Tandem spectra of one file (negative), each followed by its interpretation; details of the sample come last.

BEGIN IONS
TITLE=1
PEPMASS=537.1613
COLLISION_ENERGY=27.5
241.0507 8 C14H9O4-
257.0456 30 C14H9O5-
269.0460 9 C15H9O5-
285.0405 53 C15H9O6-
315.0518 14 C16H11O7-
385.0927 10 C20H17O8-
417.1191 93 C21H21O9-
418.1224 11
447.1298 29 C22H23O10- (C3H6O3 lost)
537.1611 100 C25H29O13- precursor
END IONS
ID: C25H29O13-; most likely C25H30O13 as [M-H]-. No structure assigned.

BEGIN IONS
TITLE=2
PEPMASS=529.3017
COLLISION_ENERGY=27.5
59.0125 7
71.0125 5
89.0231 6
101.0232 6
195.1385 9 C12H19O2-
223.1335 5 C13H19O3-
253.0926 31 C9H17O8-
275.2016 6 C18H27O2-
293.2122 100 C18H29O3-
294.2155 11
END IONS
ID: A weak lead: MGMG 18:3;O, C27H46O10, [M-H]-.

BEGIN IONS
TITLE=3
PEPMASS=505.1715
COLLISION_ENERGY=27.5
93.0334 28
117.0335 21
125.0233 24
161.0234 23
245.0451 21 C13H9O5-
287.0561 83 C15H11O6-
317.0663 21 C16H13O7-
341.1030 22 C19H17O6-
385.1292 100 C21H21O7-
415.1395 46 C22H23O8- (C3H6O3 lost)
END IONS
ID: C25H29O11-; most likely C25H30O11 as [M-H]-. No structure assigned.

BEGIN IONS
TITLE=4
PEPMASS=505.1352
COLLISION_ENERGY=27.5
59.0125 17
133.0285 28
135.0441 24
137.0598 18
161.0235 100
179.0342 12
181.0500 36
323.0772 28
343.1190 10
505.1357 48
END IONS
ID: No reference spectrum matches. Formula candidates: C25H21N4O8-, score 0.09.

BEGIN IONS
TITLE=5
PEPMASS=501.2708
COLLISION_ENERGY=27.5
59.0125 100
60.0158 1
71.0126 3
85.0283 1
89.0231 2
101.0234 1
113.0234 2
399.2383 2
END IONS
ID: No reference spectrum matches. Formula candidates: C26H37N4O6-, score 0.15.

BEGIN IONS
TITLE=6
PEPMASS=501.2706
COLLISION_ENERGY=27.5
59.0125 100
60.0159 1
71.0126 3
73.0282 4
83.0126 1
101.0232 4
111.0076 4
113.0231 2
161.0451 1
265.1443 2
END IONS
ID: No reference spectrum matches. Formula candidates: C26H37N4O6-, score 0.09.

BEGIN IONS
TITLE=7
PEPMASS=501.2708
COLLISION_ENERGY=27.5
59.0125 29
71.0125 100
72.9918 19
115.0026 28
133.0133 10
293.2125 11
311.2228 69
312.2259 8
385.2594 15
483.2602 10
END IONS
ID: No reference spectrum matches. Formula candidates: C26H37N4O6-, score 0.15.

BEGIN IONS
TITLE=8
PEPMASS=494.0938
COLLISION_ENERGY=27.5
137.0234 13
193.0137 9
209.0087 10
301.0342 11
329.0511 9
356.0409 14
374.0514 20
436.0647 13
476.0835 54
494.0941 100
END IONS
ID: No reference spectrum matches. No confident formula. Neutral losses: H2O to 476.0835.

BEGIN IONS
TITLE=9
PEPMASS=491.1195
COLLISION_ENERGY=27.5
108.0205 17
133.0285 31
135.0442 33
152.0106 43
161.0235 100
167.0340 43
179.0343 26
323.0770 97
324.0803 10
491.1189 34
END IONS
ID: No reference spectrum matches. Formula candidates: C16H23N6O10S-, score 0.18. Small ions: 108.0205 C4H2N3O-.

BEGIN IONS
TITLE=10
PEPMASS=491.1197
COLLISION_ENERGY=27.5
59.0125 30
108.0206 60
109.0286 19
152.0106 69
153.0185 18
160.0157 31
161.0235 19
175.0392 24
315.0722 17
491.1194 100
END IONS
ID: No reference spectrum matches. Formula candidates: C24H19N4O8-, score 0.12. Small ions: 108.0206 C4H2N3O-.

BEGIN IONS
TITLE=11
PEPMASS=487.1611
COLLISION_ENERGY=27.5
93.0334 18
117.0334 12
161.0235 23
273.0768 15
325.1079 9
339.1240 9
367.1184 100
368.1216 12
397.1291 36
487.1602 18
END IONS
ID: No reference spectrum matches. Formula candidates: C26H23N4O6-, score 0.16.

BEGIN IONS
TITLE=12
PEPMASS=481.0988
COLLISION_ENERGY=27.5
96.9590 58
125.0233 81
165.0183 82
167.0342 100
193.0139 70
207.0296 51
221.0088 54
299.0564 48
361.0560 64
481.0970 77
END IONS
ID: Tentative composition C21H21O13-.

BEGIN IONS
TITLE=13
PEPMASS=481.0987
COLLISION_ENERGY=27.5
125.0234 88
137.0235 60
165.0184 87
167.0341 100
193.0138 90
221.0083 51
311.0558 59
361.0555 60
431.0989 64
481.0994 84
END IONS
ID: Tentative composition C21H21O13-.

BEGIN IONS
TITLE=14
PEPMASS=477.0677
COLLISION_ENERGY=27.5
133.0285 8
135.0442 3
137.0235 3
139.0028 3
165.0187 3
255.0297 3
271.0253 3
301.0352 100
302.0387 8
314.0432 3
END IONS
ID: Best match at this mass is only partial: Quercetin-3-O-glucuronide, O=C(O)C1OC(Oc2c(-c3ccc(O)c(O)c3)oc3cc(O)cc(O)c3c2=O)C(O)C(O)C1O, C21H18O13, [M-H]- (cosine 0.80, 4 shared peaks). No confident formula.

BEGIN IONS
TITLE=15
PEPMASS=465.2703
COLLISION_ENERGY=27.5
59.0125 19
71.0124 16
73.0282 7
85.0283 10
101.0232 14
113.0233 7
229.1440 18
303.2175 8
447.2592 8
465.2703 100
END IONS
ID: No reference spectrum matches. Formula candidates: C23H37N4O6-, score 0.08. Neutral losses: C6H10O5 to 303.2175.

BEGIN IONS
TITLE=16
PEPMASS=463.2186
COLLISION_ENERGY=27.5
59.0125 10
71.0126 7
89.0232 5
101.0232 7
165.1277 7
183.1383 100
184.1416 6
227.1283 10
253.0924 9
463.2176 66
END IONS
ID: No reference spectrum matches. Formula candidates: C22H31N4O7-, score 0.19.

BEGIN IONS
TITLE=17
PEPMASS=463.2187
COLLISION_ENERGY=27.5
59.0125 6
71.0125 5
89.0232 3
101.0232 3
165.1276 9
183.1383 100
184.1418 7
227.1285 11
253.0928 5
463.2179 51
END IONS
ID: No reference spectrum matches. Formula candidates: C22H31N4O7-, score 0.13.

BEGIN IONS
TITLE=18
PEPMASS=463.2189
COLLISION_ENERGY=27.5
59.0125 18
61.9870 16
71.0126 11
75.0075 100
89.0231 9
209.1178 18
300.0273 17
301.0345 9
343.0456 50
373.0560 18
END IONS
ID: Tentative composition C21H35O11-.

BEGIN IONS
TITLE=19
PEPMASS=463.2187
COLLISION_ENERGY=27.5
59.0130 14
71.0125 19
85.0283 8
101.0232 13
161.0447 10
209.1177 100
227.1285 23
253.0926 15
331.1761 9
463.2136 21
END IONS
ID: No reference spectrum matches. Formula candidates: C22H31N4O7-, score 0.29.

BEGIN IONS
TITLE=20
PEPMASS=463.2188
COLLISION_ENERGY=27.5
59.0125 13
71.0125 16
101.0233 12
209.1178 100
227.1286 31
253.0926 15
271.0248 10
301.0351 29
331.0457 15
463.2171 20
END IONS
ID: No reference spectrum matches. Formula candidates: C22H31N4O7-, score 0.19.

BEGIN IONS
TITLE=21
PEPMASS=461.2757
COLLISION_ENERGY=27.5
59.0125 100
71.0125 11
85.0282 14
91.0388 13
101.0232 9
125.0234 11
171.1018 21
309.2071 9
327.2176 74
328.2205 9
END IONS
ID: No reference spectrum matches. Formula candidates: C24H37N4O5-, score 0.09.

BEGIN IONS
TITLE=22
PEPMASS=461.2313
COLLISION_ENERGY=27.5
57.0326 4
59.0119 3
78.9577 6
110.9842 5
113.0961 17
167.0106 3
185.0214 6 C4H10O6P-
293.2123 100 C18H29O3-
294.2156 10
461.2324 11 C22H38O8P- precursor
END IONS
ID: C22H38O8P-; most likely C22H39O8P as [M-H]-. No structure assigned. Class: Glycerophospholipids.
Chance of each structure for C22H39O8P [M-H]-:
- 0.15 CCC=CCC1OC1CC=CCCCCCCCC(=O)OCC(O)COP(=O)(O)OC (in silico)
- 0.07 CCCCCC(=O)C=CC=CCCCCCCCC(=O)OCC(O)COP(=O)(O)OC (in silico)
- 0.78 other

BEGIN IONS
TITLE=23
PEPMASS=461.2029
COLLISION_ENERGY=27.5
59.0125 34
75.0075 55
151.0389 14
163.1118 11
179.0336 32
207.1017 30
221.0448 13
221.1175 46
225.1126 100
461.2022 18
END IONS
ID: Tentative composition C21H33O11-.

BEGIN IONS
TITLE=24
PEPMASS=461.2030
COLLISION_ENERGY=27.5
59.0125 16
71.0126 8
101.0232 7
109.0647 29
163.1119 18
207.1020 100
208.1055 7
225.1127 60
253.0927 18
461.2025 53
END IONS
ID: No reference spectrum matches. Formula candidates: C22H29N4O7-, score 0.12.

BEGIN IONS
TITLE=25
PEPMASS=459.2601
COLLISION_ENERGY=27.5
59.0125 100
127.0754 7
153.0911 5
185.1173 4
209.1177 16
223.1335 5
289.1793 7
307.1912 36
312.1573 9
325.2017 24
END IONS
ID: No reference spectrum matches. Formula candidates: C24H35N4O5-, score 0.08.

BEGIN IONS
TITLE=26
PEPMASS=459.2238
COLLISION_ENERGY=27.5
59.0125 8
71.0125 4
89.0232 4
101.0232 4
179.1433 4
195.1384 11 C12H19O2-
205.1228 9 C13H17O2-
223.1335 100 C13H19O3-
224.1369 7
253.0926 17 C9H17O8-
END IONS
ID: C22H35O10-; most likely C22H36O10 as [M-H]-. No structure assigned.

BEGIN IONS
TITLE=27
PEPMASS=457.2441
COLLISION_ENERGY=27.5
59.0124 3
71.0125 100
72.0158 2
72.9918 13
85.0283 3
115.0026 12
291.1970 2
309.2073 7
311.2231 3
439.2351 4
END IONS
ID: C23H37O9-; most likely C23H38O9 as [M-H]-. No structure assigned.

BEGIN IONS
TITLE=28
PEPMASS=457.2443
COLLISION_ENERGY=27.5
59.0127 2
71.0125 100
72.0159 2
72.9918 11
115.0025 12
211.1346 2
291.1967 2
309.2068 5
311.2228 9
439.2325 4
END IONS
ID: C23H37O9-; most likely C23H38O9 as [M-H]-. No structure assigned.

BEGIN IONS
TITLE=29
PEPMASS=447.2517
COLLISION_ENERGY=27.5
78.9578 5
110.9842 4
167.0108 2
185.0214 4
279.2329 100 C18H31O2-
280.2363 10
447.2520 6 C22H40O7P- precursor
END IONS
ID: Tentatively CCCCCC=CCC=CCCCCCCCC(=O)OCC(O)COP(=O)(O)OC or a related isomer (C22H41O7P, [M-H]-).
Chance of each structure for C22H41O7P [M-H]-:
- 0.56 CCCCCC=CCC=CCCCCCCCC(=O)OCC(O)COP(=O)(O)OC
- 0.06 CCCCCC=CCC=CCCCCCCCC(=O)OC(CO)COP(=O)(O)OC (in silico)
- 0.38 other

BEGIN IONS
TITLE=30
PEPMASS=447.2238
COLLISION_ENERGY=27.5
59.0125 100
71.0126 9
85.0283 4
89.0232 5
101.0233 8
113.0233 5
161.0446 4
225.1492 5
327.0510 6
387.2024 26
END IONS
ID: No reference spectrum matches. Formula candidates: C22H31N4O6-, score 0.12.

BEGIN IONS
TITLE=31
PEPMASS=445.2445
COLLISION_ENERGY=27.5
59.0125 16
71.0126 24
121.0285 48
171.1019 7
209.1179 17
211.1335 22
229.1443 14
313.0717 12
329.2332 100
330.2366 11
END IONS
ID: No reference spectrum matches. Formula candidates: C23H33N4O5-, score 0.43.

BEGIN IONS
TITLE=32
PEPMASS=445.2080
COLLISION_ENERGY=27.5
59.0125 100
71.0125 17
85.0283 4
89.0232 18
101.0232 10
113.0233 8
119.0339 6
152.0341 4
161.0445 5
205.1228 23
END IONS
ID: Tentative composition C21H33O10-. This spectrum alone may not be enough to confirm it.

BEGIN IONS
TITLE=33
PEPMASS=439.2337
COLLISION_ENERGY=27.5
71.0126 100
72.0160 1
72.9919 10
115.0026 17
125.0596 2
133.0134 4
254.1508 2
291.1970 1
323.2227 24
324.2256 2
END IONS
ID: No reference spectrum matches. Formula candidates: C24H31N4O4-, score 0.12.

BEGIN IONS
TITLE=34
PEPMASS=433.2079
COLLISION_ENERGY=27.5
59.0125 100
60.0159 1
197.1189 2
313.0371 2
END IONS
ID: The ion is C20H33O10-.

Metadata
Study organism: Bombax ceiba
MS platform: Q Exactive
Dataset: Reference metabolome of Bombax ceiba, several tissues, redundant spectra removed
